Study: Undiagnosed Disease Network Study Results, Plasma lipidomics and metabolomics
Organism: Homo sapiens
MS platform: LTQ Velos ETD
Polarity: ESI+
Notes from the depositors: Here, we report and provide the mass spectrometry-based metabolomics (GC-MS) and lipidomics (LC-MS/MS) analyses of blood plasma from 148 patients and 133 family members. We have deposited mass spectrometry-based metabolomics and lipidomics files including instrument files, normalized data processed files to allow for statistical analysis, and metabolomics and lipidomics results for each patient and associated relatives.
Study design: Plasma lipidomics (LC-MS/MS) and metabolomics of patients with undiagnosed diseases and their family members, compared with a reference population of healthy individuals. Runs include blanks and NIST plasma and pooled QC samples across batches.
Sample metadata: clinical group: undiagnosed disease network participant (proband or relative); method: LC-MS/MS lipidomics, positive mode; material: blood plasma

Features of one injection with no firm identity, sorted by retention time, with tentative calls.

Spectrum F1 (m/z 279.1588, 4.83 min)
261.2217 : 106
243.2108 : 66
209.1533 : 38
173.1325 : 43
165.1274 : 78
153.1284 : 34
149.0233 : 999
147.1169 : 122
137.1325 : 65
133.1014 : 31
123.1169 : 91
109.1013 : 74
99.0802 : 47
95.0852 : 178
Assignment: Likely formula C16H22O4 ([M+H]+, ion C16H23O4+).
Possible structures for C16H22O4 [M+H]+ (probability): Dibutyl phthalate, CCCCOC(=O)c1ccccc1C(=O)OCCCC: 30%; Diisobutyl phthalate, CC(C)COC(=O)c1ccccc1C(=O)OCC(C)C: 10%; MEHP, CCCCC(CC)COC(=O)c1ccccc1C(=O)O: 4%; something else: 56%
Peak assignments: 173.1325 = C13H17+; 165.1274 = C11H17O+; 149.0233 = C8H5O3+; 147.1169 = C11H15+; 137.1325 = C10H17+; 123.1169 = C9H15+; 109.1013 = C8H13+; 99.0802 = C6H11O+; 95.0852 = C7H11+

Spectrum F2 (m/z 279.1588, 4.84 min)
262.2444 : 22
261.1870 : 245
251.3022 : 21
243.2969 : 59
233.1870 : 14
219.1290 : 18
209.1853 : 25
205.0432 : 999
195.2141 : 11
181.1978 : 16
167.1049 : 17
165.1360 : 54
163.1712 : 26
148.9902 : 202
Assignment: The ion is C16H23O4+. A better scan would help confirm this. Much of the strong signal is not assigned to this ion.

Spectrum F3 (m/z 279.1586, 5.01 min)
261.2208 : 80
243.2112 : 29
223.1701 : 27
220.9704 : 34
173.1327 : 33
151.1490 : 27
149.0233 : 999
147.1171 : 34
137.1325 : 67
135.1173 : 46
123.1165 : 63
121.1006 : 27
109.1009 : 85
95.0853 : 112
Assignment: Likely formula C16H22O4 ([M+H]+, ion C16H23O4+).
Possible structures for C16H22O4 [M+H]+ (probability): Dibutyl phthalate, CCCCOC(=O)c1ccccc1C(=O)OCCCC: 30%; Diisobutyl phthalate, CC(C)COC(=O)c1ccccc1C(=O)OCC(C)C: 7%; MEHP, CCCCC(CC)COC(=O)c1ccccc1C(=O)O: 5%; something else: 58%
Peak assignments: 149.0233 = C8H5O3+; 137.1325 = C10H17+; 135.1173 = C10H15+; 123.1165 = C9H15+; 109.1009 = C8H13+; 95.0853 = C7H11+

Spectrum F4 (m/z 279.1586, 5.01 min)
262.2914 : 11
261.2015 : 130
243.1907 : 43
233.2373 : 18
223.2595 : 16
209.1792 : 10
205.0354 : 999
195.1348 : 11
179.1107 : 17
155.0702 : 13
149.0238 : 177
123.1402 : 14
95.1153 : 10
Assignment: The ion is C16H23O4+. A better scan would help confirm this. Much of the strong signal is not assigned to this ion.

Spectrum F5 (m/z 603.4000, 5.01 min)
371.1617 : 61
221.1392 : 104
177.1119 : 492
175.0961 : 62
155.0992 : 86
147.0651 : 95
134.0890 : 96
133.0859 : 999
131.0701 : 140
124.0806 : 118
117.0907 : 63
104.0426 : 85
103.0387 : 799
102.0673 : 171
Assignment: Fragments with one fitting formula: 147.0651 C6H11O4+, 133.0859 C6H13O3+, 131.0701 C6H11O3+, 117.0907 C6H13O2+, 103.0387 C4H7O3+. Possible markers: 133.0859 (polyethylene glycol unit). No confident formula. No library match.

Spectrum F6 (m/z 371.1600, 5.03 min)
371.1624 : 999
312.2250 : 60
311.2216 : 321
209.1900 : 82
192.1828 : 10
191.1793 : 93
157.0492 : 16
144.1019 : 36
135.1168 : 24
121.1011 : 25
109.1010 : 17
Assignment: Fragments with one fitting formula: 144.1019 C7H14NO2+, 135.1168 C10H15+, 121.1011 C9H13+, 109.1010 C8H13+. No confident formula. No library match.

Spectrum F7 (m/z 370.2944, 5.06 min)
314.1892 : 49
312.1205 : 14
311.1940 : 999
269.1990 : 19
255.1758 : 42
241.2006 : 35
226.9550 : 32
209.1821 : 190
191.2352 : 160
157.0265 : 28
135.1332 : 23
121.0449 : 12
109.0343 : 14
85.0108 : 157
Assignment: Tentative composition C21H40NO4+. A better scan would help confirm this. Much of the strong signal is not assigned to this ion.

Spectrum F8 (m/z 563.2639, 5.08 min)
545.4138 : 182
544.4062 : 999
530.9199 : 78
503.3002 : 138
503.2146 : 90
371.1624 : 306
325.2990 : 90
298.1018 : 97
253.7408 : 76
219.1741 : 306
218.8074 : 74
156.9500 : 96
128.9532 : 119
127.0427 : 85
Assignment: Tentative composition C34H35N4O4+. A better scan would help confirm this.

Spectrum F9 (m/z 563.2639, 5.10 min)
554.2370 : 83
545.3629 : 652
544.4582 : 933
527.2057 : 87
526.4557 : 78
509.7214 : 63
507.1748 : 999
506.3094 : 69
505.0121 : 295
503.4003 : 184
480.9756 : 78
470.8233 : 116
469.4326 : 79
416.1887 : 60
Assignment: Tentative composition C34H35N4O4+. A better scan would help confirm this. Much of the strong signal is not assigned to this ion.

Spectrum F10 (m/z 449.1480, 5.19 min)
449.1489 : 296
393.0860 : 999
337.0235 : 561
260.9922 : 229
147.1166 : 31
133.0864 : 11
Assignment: Losses from the precursor: C4H8 to 393.0860. Formula candidates: C20H25N4O6S+, score 0.58. The first would be C20H24N4O6S as [M+H]+. Assuming C20H25N4O6S+: fragments: 393.0860 C16H17N4O6S+, 337.0235 C12H9N4O6S+, 260.9922 C6H5N4O6S+. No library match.

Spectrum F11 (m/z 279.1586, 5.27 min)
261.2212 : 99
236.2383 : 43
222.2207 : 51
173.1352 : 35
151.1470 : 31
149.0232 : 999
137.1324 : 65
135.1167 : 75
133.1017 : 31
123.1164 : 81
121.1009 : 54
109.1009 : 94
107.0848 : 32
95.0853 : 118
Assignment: Likely formula C16H22O4 ([M+H]+, ion C16H23O4+).
Possible structures for C16H22O4 [M+H]+ (probability): Dibutyl phthalate, CCCCOC(=O)c1ccccc1C(=O)OCCCC: 30%; Diisobutyl phthalate, CC(C)COC(=O)c1ccccc1C(=O)OCC(C)C: 7%; MEHP, CCCCC(CC)COC(=O)c1ccccc1C(=O)O: 5%; something else: 58%
Peak assignments: 149.0232 = C8H5O3+; 137.1324 = C10H17+; 135.1167 = C10H15+; 123.1164 = C9H15+; 121.1009 = C9H13+; 109.1009 = C8H13+; 95.0853 = C7H11+

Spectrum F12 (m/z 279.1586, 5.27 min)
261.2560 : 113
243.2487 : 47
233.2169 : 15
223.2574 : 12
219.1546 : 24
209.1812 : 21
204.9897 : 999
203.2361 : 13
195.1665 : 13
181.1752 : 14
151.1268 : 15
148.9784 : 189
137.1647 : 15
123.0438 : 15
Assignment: The ion is C16H23O4+. A better scan would help confirm this. Much of the strong signal is not assigned to this ion.

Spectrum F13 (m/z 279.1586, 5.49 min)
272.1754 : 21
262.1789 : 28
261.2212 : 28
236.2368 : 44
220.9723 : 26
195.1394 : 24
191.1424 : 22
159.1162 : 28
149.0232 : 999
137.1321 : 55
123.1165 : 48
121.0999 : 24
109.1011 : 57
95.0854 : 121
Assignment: [M+H]+ of C16H22O4; a weak lead is Dibutyl phthalate, CCCCOC(=O)c1ccccc1C(=O)OCCCC or something close to it. Likely class: Benzene and substituted derivatives.
Possible structures for C16H22O4 [M+H]+ (probability): Dibutyl phthalate, CCCCOC(=O)c1ccccc1C(=O)OCCCC: 50%; Diisobutyl phthalate, CC(C)COC(=O)c1ccccc1C(=O)OCC(C)C: 7%; MEHP, CCCCC(CC)COC(=O)c1ccccc1C(=O)O: 5%; something else: 38%
Peak assignments: 149.0232 = C8H5O3+; 137.1321 = C10H17+; 123.1165 = C9H15+; 109.1011 = C8H13+; 95.0854 = C7H11+

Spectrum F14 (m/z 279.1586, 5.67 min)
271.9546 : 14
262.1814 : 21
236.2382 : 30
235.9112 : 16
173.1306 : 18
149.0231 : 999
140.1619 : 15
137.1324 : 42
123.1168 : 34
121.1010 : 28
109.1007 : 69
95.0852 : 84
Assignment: [M+H]+ of C16H22O4; a weak lead is Dibutyl phthalate, CCCCOC(=O)c1ccccc1C(=O)OCCCC or something close to it.
Possible structures for C16H22O4 [M+H]+ (probability): Dibutyl phthalate, CCCCOC(=O)c1ccccc1C(=O)OCCCC: 51%; Diisobutyl phthalate, CC(C)COC(=O)c1ccccc1C(=O)OCC(C)C: 7%; MEHP, CCCCC(CC)COC(=O)c1ccccc1C(=O)O: 5%; something else: 37%
Peak assignments: 149.0231 = C8H5O3+; 137.1324 = C10H17+; 109.1007 = C8H13+; 95.0852 = C7H11+

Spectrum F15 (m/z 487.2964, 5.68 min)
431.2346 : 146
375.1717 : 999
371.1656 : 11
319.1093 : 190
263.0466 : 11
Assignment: [M+H]+ of C29H43O4P; best candidate, uncertain: CC(C)(C)c1cc2c(c(C(C)(C)C)c1)OP(=O)(O)Oc1c(cc(C(C)(C)C)cc1C(C)(C)C)C2. Likely class: Organic phosphoric acids and derivatives.
Possible structures for C29H43O4P [M+H]+ (probability): CC(C)(C)c1cc2c(c(C(C)(C)C)c1)OP(=O)(O)Oc1c(cc(C(C)(C)C)cc1C(C)(C)C)C2: 54%; CC(C)(C)c1ccc2c(C(C)(C)C)c1Cc1c(C(C)(C)C)ccc(c1C(C)(C)C)OP(=O)(O)O2: 4%; COP1(=O)Oc2c(cc(C(C)(C)C)cc2C(C)(C)C)-c2cc(C(C)(C)C)cc(C(C)(C)C)c2O1: 4%; CC(C)(C)c1cc2c(c(C(C)(C)C)c1)Cc1c(cc(C(C)(C)C)cc1C(C)(C)C)OP(=O)(O)O2: 4%; something else: 34%
Peak assignments: 431.2346 = C25H36O4P+ (loss of C4H8); 375.1717 = C21H28O4P+; 319.1093 = C17H20O4P+
